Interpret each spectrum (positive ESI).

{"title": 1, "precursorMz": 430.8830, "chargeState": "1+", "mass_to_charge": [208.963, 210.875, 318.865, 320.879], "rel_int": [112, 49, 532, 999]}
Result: Reads as inorganic or metal-containing ion. Confidence 0.80. RT = 10.9 min

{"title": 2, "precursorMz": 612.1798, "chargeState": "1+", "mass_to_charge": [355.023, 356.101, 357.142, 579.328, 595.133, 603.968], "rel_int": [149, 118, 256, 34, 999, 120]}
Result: Reads as siloxane background ion. A better scan would help confirm this. Confidence 0.93. RT = 11.3 min

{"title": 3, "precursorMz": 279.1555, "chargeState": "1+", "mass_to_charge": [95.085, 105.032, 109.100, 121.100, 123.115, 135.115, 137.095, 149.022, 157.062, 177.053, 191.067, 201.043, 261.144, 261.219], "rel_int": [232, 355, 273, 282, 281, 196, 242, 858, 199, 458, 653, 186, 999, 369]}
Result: Neutral losses: H2O to 261.144. Fragments with one fitting formula: 95.085 C7H11+. Formula: undetermined. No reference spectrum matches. RT = 9.2 min

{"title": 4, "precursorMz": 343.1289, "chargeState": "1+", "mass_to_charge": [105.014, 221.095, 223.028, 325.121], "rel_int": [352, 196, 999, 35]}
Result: Tentative composition C18H19N2O5+. A better scan would help confirm this. RT = 10.3 min

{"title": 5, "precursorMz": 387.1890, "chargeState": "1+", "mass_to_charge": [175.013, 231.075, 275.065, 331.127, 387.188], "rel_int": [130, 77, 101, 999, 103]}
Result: Tentative composition C21H27N2O5+. A better scan would help confirm this. RT = 9.1 min

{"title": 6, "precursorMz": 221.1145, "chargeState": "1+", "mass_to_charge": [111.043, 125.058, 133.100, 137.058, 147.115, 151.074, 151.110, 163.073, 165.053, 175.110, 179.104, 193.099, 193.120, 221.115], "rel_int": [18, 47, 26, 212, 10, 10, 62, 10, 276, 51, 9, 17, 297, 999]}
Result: Neutral losses: CO to 193.120, CH2O2 to 175.110, C4H8 to 165.053. Formula: undetermined. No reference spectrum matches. RT = 10.9 min

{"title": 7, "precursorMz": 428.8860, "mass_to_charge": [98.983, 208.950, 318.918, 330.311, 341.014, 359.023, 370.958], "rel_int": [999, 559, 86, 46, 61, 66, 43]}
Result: Reads as inorganic or metal-containing ion. Confidence 0.80. RT = 9.3 min

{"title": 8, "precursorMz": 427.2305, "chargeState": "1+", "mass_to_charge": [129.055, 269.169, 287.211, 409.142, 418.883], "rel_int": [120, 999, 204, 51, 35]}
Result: Tentative composition C20H36NaO8+. A better scan would help confirm this. Some main peaks are unassigned, so the spectrum may be mixed. RT = 11.1 min

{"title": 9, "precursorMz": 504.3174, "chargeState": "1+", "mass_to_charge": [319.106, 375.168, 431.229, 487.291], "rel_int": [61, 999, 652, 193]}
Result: Neutral losses: NH3 to 487.291. Candidate ion formulas, none certain: C29H43N3NaO3+, score 0.14. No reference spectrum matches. RT = 16.0 min

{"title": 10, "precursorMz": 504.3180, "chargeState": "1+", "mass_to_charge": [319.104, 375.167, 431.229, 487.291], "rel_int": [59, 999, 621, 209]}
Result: Neutral losses: NH3 to 487.291. Candidate ion formulas, none certain: C26H50NO4S2+, score 0.29. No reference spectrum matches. RT = 13.8 min

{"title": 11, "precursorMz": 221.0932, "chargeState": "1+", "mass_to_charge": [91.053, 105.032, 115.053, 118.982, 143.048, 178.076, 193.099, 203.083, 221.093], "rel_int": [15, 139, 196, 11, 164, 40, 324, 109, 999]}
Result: Neutral losses: H2O to 203.083, CO to 193.099. Formula: undetermined. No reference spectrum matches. RT = 9.7 min

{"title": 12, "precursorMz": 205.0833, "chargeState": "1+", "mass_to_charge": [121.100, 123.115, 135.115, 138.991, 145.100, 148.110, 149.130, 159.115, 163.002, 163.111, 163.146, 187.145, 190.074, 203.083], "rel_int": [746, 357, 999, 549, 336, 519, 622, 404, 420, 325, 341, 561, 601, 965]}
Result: Tentative composition C10H14NaO3+. The call may need more than this one scan. RT = 13.5 min

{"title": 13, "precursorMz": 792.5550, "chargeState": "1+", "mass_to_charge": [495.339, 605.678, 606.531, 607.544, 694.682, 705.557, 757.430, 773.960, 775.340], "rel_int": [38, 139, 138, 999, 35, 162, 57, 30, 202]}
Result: Tentative composition C45H79NO8P+. Confidence 0.56. RT = 10.6 min.
Annotated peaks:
  705.557: C43H78O5P+

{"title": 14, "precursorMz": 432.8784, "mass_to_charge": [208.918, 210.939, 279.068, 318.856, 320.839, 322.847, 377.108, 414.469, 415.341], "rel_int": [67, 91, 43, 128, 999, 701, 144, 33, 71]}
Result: Reads as inorganic or metal-containing ion. A better scan would help confirm this. Confidence 0.72. RT = 12.3 min

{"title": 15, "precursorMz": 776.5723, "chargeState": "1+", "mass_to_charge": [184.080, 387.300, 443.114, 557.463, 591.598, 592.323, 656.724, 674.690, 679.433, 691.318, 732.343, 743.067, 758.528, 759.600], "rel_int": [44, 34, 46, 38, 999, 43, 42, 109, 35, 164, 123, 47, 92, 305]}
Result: Tentative composition C38H82NO14+. A better scan would help confirm this. RT = 15.5 min

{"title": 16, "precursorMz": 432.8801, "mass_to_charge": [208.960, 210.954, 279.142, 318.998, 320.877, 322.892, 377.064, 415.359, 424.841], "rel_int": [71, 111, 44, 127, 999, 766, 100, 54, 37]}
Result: Reads as inorganic or metal-containing ion. A better scan would help confirm this. Confidence 0.74. RT = 11.1 min

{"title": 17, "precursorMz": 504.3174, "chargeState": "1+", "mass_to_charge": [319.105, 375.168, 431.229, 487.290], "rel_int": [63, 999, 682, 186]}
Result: Neutral losses: NH3 to 487.290. Candidate ion formulas, none certain: C26H50NO4S2+, score 0.28. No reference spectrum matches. RT = 14.9 min

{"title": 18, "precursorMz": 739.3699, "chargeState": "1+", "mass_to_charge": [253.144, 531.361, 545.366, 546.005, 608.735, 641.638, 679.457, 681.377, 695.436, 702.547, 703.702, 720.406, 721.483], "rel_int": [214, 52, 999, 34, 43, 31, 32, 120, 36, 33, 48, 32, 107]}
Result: Candidate ion formulas, none certain: C43H55N4O3S2+, score 0.16. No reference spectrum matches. RT = 15.0 min

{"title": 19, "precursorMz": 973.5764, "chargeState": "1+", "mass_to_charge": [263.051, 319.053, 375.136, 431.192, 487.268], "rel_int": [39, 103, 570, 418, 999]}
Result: Tentative composition C54H82N2NaO12+. A better scan would help confirm this. Confidence 0.71. RT = 13.9 min

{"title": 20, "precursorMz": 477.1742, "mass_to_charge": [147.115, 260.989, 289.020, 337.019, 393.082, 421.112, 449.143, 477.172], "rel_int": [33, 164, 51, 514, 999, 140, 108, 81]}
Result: Neutral losses: C2H4 to 449.143, C4H8 to 421.112. Candidate ion formulas, none certain: C24H29O10+, score 0.44. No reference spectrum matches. RT = 10.3 min

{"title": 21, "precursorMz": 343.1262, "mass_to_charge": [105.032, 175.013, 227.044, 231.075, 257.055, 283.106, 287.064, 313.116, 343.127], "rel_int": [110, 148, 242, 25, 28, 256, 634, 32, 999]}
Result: Neutral losses: C4H8 to 287.064, C2H4O2 to 283.106. Formula: undetermined. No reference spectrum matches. RT = 12.1 min

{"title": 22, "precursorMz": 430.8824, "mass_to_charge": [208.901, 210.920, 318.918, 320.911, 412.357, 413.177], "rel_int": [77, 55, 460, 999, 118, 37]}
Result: Reads as inorganic or metal-containing ion. A better scan would help confirm this. Confidence 0.78. RT = 9.9 min

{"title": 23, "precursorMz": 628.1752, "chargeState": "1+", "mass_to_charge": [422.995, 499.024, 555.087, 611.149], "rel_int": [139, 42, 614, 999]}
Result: Neutral losses: NH3 to 611.149. Candidate ion formulas, none certain: C29H30N3O13+, score 0.25; C33H30N3O8S+, score 0.17. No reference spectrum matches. RT = 9.3 min

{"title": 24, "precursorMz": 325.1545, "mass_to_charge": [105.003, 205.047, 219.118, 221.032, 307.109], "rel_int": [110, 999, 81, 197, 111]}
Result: Tentative composition C19H21N2O3+. A better scan would help confirm this. Some main peaks are unassigned, so the spectrum may be mixed. RT = 10.0 min

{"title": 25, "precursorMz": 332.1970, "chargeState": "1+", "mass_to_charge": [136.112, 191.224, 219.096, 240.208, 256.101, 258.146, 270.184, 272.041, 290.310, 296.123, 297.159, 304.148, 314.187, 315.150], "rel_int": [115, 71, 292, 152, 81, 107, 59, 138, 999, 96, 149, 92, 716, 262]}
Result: Neutral losses: H2O to 314.187, H2O + NH3 to 297.159. Fragments with one fitting formula: 136.112 C9H14N+. Formula: undetermined. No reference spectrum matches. RT = 15.3 min

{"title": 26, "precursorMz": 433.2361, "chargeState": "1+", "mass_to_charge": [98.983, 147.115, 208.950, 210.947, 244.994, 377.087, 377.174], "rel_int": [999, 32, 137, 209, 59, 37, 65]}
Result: Candidate ion formulas, none certain: C24H34KN4O+, score 0.61. Top candidate: [M+K]+ of C24H34N4O. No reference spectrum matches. RT = 14.4 min

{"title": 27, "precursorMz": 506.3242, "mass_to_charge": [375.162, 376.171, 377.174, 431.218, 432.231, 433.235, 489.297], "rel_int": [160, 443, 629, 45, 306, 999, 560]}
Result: Neutral losses: NH3 to 489.297. Candidate ion formulas, none certain: C25H49NO7P+, score 0.74. Assuming C25H49NO7P+: peaks explained: 489.297 C25H46O7P+, 433.235 C21H38O7P+, 377.174 C17H30O7P+. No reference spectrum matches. RT = 14.3 min

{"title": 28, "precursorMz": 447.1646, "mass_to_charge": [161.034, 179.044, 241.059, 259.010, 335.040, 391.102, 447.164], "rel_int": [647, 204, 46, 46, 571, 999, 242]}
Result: Neutral losses: C4H8 to 391.102. Candidate ion formulas, none certain: C22H24N4NaO5+, score 0.09. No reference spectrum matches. RT = 15.8 min

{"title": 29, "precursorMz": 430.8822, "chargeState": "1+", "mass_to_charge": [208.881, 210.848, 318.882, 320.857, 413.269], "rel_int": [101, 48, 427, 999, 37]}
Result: Reads as inorganic or metal-containing ion. Confidence 0.80. RT = 12.0 min

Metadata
Organism: Homo sapiens
MS platform: LTQ Orbitrap Velos
Study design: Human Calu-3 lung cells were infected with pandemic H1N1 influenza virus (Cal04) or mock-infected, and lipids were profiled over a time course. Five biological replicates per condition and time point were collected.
Run details: method: lipidomics LC-MS/MS, positive mode, C18 column, LTQ Orbitrap Velos; extract: MPLEx chloroform/methanol, organic phase (lipids); strain: Calu-3; time: 48 h; material: cultured lung cells, lipid extract; treatment: mock infection
Project: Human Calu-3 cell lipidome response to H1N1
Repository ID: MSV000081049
